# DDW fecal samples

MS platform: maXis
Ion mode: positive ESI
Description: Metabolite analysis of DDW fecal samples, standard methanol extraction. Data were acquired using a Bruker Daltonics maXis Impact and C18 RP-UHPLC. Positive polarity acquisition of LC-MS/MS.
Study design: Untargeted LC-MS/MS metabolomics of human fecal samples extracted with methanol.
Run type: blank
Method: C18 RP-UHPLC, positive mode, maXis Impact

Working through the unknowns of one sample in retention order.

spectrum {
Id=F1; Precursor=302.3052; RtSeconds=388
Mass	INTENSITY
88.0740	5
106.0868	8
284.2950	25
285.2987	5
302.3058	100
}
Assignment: C18H40NO2+; most likely C18H39NO2 as [M+H]+. No structure assigned. Confidence 0.70.
Structure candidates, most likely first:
  stearic acid, CCCCCCCCCCCCCCCCCC(=O)O as [M+NH4]+: 5%
  2,2'-(Tetradecylimino)diethanol, CCCCCCCCCCCCCCN(CCO)CCO as [M+H]+: 5%
  none of these: 90%
Peak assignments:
  302.3058 C18H40NO2+ (precursor)
  284.2950 C18H38NO+
  106.0868 C4H12NO2+

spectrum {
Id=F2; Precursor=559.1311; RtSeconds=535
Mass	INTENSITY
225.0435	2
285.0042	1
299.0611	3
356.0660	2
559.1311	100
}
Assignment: Reads as siloxane background ion. A better scan would help confirm this. Confidence 0.93.

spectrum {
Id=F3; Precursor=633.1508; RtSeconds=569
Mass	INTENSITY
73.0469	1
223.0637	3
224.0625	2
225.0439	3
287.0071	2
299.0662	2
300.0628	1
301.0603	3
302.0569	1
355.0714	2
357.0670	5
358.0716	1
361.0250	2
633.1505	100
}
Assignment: Reads as siloxane background ion. Confidence 0.95.

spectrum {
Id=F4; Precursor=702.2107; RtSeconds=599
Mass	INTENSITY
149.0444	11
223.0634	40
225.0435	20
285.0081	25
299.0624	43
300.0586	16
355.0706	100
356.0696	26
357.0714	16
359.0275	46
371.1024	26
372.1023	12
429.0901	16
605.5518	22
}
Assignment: Reads as siloxane background ion. Confidence 0.95.

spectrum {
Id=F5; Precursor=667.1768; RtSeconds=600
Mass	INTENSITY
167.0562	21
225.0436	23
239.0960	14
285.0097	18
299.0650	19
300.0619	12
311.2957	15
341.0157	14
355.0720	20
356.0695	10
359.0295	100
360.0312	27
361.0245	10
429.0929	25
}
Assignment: Reads as siloxane background ion. Confidence 0.95.

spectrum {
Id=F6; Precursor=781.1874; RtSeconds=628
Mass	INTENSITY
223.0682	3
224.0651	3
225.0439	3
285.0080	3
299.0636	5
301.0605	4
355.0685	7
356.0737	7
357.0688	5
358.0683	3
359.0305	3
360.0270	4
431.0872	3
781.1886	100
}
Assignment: Reads as siloxane background ion. A better scan would help confirm this. Confidence 0.93.

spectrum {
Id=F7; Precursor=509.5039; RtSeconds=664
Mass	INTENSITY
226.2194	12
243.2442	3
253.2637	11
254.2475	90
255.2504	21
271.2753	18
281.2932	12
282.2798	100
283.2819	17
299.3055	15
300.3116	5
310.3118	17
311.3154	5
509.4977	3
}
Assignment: [M+H]+ of C32H64N2O2; a weak lead is N-[2-(tetradecanoylamino)ethyl]hexadecanamide, CCCCCCCCCCCCCCCC(=O)NCCNC(=O)CCCCCCCCCCCCC or something close to it. Confidence 0.50.
Structure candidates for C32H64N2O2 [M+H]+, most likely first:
  N-[2-(tetradecanoylamino)ethyl]hexadecanamide, CCCCCCCCCCCCCCCC(=O)NCCNC(=O)CCCCCCCCCCCCC: 50%
  none of these: 50%
Peak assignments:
  310.3118 C20H40NO+
  299.3055 C18H39N2O+
  282.2798 C18H36NO+
  281.2932 C18H37N2+
  271.2753 C16H35N2O+
  254.2475 C16H32NO+
  253.2637 C16H33N2+

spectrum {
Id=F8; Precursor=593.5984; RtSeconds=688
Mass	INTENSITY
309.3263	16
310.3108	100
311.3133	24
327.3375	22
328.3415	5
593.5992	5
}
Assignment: [M+H]+ of C38H76N2O2; probably CCCCCCCCCCCCCCCCCC(=O)NCCNC(=O)CCCCCCCCCCCCCCCCC or a near isomer. Class: Fatty Acyls. Confidence 0.75.
Structure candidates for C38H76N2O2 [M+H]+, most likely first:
  CCCCCCCCCCCCCCCCCC(=O)NCCNC(=O)CCCCCCCCCCCCCCCCC: 75%
  none of these: 25%
Peak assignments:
  593.5992 C38H77N2O2+ (precursor)
  327.3375 C20H43N2O+
  310.3108 C20H40NO+
  309.3263 C20H41N2+

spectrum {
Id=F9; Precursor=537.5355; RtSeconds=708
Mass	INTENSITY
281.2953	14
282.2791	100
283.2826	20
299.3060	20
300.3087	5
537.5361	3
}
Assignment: [M+H]+ of C34H68N2O2; a weak lead is N-[2-(hexadecanoylamino)ethyl]hexadecanamide, CCCCCCCCCCCCCCCC(=O)NCCNC(=O)CCCCCCCCCCCCCCC or something close to it. Class: Fatty Acyls. Confidence 0.68.
Structure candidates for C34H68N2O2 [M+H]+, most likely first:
  N-[2-(hexadecanoylamino)ethyl]hexadecanamide, CCCCCCCCCCCCCCCC(=O)NCCNC(=O)CCCCCCCCCCCCCCC: 68%
  none of these: 32%
Peak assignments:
  537.5361 C34H69N2O2+ (precursor)
  299.3060 C18H39N2O+
  282.2791 C18H36NO+
  281.2953 C18H37N2+

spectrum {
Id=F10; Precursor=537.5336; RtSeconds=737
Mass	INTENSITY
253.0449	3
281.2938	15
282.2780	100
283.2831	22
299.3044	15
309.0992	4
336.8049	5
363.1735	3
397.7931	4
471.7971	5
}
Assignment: [M+H]+ of C34H68N2O2; a weak lead is N-[2-(hexadecanoylamino)ethyl]hexadecanamide, CCCCCCCCCCCCCCCC(=O)NCCNC(=O)CCCCCCCCCCCCCCC or something close to it. Class: Fatty Acyls. Confidence 0.67.
Structure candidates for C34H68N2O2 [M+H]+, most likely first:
  N-[2-(hexadecanoylamino)ethyl]hexadecanamide, CCCCCCCCCCCCCCCC(=O)NCCNC(=O)CCCCCCCCCCCCCCC: 67%
  none of these: 33%
Peak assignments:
  299.3044 C18H39N2O+
  282.2780 C18H36NO+
  281.2938 C18H37N2+

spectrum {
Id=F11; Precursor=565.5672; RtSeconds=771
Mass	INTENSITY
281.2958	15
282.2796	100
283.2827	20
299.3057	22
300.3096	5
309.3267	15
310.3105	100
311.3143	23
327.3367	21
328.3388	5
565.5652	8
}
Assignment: [M+H]+ of C36H72N2O2; probably N-[2-(hexadecanoylamino)ethyl]octadecanamide, CCCCCCCCCCCCCCCCCC(=O)NCCNC(=O)CCCCCCCCCCCCCCC or a near isomer. Class: Fatty Acyls. Confidence 0.73.
Structure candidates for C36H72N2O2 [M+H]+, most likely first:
  N-[2-(hexadecanoylamino)ethyl]octadecanamide, CCCCCCCCCCCCCCCCCC(=O)NCCNC(=O)CCCCCCCCCCCCCCC: 73%
  none of these: 27%
Peak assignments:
  565.5652 C36H73N2O2+ (precursor)
  327.3367 C20H43N2O+
  310.3105 C20H40NO+
  309.3267 C20H41N2+
  299.3057 C18H39N2O+
  282.2796 C18H36NO+
  281.2958 C18H37N2+

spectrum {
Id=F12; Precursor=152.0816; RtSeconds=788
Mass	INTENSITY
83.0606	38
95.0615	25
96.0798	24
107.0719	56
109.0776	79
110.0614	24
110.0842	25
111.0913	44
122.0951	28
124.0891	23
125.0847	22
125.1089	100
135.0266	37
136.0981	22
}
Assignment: Ion formula C7H10N3O+; adduct and structure open. A better scan would help confirm this. Some main peaks are unassigned, so the spectrum may be mixed.

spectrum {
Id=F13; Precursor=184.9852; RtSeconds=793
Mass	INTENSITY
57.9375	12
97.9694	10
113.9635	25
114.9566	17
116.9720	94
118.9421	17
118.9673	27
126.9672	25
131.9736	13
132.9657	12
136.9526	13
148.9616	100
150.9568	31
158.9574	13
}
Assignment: Reads as inorganic or metal-containing ion. Confidence 0.80.

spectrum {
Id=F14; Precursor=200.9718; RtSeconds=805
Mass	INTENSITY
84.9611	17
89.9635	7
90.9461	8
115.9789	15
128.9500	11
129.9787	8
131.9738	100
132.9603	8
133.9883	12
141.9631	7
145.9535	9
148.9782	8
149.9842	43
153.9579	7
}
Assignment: Reads as inorganic or metal-containing ion. Confidence 0.80.
